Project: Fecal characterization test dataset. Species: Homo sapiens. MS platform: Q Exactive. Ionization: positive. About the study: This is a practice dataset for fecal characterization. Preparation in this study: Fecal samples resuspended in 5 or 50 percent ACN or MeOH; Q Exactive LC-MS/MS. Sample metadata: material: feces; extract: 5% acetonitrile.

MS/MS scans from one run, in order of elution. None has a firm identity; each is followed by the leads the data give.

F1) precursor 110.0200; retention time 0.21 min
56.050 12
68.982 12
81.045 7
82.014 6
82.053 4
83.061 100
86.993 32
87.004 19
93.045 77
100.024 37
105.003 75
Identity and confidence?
Likely magnesium adduct ion: MgC2H4N3O+. This scan alone may not settle the call.

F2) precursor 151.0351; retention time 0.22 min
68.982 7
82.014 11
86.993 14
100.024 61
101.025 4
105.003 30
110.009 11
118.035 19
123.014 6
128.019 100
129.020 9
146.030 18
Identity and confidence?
Likely magnesium adduct ion: MgC5H7N2O2+.

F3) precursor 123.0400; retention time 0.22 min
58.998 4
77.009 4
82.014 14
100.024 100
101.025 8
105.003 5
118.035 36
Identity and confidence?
Likely magnesium adduct ion: MgC4H7N2O+.

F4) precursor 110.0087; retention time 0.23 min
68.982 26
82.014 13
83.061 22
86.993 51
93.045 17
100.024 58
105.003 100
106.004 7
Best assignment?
Likely magnesium adduct ion: MgC3H4NO2+.

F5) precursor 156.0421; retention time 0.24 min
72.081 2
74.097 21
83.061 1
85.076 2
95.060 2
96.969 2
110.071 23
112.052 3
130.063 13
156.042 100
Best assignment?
Neutral losses: CO2 to 112.052. Small ions: 72.081 C4H10N+.

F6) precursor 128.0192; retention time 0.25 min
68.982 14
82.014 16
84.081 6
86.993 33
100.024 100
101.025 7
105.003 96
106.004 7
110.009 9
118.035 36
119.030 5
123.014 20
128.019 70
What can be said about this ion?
Likely magnesium adduct ion: MgC3H6NO3+.

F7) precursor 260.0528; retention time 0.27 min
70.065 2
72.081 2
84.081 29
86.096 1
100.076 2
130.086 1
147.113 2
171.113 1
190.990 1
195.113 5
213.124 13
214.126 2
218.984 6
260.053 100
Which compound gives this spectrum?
Tentative composition C6H15NO8P+. The call may need more than this one scan.
Possible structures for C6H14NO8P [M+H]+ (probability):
  39% glycero-3-phosphoserine, NC(COP(=O)(O)OCC(O)CO)C(=O)O
  61% something else
Peak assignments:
  m/z 70.065 C4H8N+
  m/z 72.081 C4H10N+
  m/z 84.081 C5H10N+
  m/z 86.096 C5H12N+
  m/z 100.076 C5H10NO+
  m/z 130.086 C6H12NO2+
  m/z 260.053 C6H15NO8P+ precursor

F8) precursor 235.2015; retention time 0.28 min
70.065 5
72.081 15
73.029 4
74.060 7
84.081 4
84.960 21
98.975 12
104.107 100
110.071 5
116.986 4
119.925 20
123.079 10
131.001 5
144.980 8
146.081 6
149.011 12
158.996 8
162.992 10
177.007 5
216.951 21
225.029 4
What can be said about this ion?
Small ions: 104.107 C5H14NO+, 74.060 C3H8NO+, 72.081 C4H10N+.

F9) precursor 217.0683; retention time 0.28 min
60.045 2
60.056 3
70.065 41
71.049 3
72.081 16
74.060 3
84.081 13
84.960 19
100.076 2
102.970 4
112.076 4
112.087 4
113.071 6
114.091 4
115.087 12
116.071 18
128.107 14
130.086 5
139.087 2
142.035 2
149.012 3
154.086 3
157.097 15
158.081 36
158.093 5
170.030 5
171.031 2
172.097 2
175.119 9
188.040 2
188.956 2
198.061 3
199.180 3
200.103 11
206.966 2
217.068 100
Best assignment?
Small ions: 113.071 C5H9N2O+, 112.076 C6H10NO+, 74.060 C3H8NO+, 71.049 C4H7O+, 70.065 C4H8N+.

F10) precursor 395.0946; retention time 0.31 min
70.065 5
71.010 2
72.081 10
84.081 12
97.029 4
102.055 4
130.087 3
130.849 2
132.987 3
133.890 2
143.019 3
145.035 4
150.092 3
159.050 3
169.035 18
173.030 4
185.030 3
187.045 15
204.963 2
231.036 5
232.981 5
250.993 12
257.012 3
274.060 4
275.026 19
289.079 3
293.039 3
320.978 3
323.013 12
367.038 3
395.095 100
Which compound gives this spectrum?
Small ions: 150.092 C9H12NO+, 130.087 C6H12NO2+, 102.055 C4H8NO2+, 97.029 C5H5O2+, 84.081 C5H10N+, 72.081 C4H10N+, 70.065 C4H8N+.

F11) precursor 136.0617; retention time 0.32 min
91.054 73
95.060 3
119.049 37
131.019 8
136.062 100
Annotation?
Composition C5H6N5+; not identified further.

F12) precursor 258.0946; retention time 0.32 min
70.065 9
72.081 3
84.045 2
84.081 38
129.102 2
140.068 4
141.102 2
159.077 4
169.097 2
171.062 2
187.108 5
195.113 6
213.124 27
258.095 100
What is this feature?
Tentative composition C9H17NNaO6+. Another ion of the same compound would help confirm this.
Peak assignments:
  m/z 70.065 C4H8N+
  m/z 72.081 C4H10N+
  m/z 84.045 C4H6NO+
  m/z 84.081 C5H10N+
  m/z 140.068 C5H11NNaO2+
  m/z 171.062 C6H12NaO4+ (loss of C3H5NO2)
  m/z 258.095 C9H17NNaO6+ precursor

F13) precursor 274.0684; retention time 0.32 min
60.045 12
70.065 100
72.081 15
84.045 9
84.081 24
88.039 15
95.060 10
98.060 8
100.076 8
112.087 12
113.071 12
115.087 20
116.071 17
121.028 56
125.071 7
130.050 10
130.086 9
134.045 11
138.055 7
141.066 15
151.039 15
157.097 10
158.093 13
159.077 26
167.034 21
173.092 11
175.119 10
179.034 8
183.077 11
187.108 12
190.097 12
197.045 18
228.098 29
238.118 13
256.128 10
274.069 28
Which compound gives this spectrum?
Small ions: 159.077 C6H11N2O3+, 158.093 C6H12N3O2+, 157.097 C7H13N2O2+, 141.066 C6H9N2O2+, 138.055 C7H8NO2+, 130.086 C6H12NO2+, 130.050 C5H8NO3+, 125.071 C6H9N2O+, 116.071 C5H10NO2+, 115.087 C5H11N2O+, 113.071 C5H9N2O+, 112.087 C5H10N3+, 100.076 C5H10NO+, 98.060 C5H8NO+, 95.060 C5H7N2+, 88.039 C3H6NO2+, 84.081 C5H10N+, 84.045 C4H6NO+, 72.081 C4H10N+, 70.065 C4H8N+, 60.045 C2H6NO+. Formula candidates: C7H17NO8P+ (score 0.14, explains 56%).

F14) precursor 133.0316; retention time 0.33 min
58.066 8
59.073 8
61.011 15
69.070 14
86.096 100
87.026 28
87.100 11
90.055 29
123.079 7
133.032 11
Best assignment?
Neutral losses: CH2O2 to 87.026. Small ions: 69.070 C5H9+.

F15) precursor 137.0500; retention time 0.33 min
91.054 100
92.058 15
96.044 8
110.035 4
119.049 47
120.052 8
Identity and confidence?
No annotation.

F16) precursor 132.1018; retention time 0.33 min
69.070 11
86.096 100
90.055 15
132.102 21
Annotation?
Tentatively Leucine, CC(C)CC(N)C(=O)O or a related isomer (C6H13NO2, [M+H]+). Class: Carboxylic acids and derivatives.
Possible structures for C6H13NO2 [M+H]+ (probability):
  54% Leucine, CC(C)CC(N)C(=O)O
  6% Isoleucine, CCC(C)C(N)C(=O)O
  40% something else
Peak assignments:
  m/z 69.070 C5H9+ (loss of CH5NO2)
  m/z 86.096 C5H12N+ (loss of CH2O2)
  m/z 90.055 C3H8NO2+ (loss of C3H6)
  m/z 132.102 C6H14NO2+ precursor
